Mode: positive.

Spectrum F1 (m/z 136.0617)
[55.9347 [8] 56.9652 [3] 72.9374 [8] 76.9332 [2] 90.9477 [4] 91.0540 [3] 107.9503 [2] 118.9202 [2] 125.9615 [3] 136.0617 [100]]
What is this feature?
Likely inorganic or metal-containing ion. Confidence 0.80. tR 54 s.

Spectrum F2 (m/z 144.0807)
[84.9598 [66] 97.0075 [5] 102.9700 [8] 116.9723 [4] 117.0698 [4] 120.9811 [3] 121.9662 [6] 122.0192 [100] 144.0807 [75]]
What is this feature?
Best ion formula, uncertain: C10H10N+. Possibly formed in the source. Much of the strong signal is not assigned to this ion. tR 54 s.

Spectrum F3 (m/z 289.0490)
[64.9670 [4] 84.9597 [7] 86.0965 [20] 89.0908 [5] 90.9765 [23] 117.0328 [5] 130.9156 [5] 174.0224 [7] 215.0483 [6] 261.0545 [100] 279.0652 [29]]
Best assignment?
Precursor loses CO to 261.0545. Low-mass fragments fit 86.0965 C5H12N+. tR 55 s.

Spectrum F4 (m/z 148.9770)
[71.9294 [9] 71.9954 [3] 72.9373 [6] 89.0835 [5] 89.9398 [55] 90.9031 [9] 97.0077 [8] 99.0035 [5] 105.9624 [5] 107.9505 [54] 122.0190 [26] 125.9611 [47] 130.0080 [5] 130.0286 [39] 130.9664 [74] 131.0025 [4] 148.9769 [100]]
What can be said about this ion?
Likely inorganic or metal-containing ion. Confidence 0.80. tR 58 s.

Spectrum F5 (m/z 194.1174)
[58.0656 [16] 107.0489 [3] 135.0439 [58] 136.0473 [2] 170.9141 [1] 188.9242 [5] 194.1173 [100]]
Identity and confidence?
[M]+ of C11H16NO2; best candidate, uncertain: (4-carboxyphenyl)methyl-trimethylazanium, C[N+](C)(C)Cc1ccc(C(=O)O)cc1. Confidence 0.58. tR 64 s.
Structure candidates for C11H16NO2 [M]+, most likely first: (4-carboxyphenyl)methyl-trimethylazanium, C[N+](C)(C)Cc1ccc(C(=O)O)cc1 (58%); (3-carboxyphenyl)methyl-trimethylazanium, C[N+](C)(C)Cc1cccc(C(=O)O)c1 (6%); other (36%)
Fragment ions: m/z 58.0656 C3H8N+; m/z 107.0489 C7H7O+ (loss of C4H9NO); m/z 135.0439 C8H7O2+ (loss of C3H9N); m/z 194.1173 C11H16NO2+ (precursor)

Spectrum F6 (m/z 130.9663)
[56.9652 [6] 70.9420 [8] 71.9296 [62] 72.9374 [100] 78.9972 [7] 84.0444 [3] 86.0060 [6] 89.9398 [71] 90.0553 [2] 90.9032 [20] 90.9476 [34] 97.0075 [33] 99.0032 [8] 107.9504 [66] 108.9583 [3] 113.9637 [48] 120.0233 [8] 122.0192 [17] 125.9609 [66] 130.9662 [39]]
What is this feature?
Likely iron adduct ion: FeC2H5NO2+. Confidence 0.97. tR 64 s.

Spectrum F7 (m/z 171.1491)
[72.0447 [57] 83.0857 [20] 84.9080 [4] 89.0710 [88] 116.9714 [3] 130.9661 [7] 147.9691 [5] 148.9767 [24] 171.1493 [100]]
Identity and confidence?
[M+H]+ of C9H18N2O; best candidate, uncertain: 3-Cyclohexyl-1,1-dimethylurea, CN(C)C(=O)NC1CCCCC1. Confidence 0.58. tR 65 s.
Structure candidates for C9H18N2O [M+H]+, most likely first: 3-Cyclohexyl-1,1-dimethylurea, CN(C)C(=O)NC1CCCCC1 (58%); other (42%)
Fragment ions: m/z 72.0447 C3H6NO+ (loss of C6H13N); m/z 83.0857 C6H11+ (loss of C3H8N2O); m/z 89.0710 C3H9N2O+ (loss of C6H10); m/z 171.1493 C9H19N2O+ (precursor)

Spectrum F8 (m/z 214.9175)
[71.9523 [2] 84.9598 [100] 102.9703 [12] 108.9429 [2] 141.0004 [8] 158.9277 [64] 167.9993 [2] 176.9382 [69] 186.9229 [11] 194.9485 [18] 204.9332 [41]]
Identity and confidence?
Likely inorganic or metal-containing ion. Confidence 0.80. tR 70 s.

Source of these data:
Source: Mus musculus
Mass spectrometer: Q Exactive
Study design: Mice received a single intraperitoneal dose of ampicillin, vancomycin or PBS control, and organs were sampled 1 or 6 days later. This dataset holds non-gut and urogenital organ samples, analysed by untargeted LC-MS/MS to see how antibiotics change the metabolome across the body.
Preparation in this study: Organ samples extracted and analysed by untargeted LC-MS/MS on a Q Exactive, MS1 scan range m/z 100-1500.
Material: trachea
Sex: female
Study: ABX 3D Mouse Plates 22-28
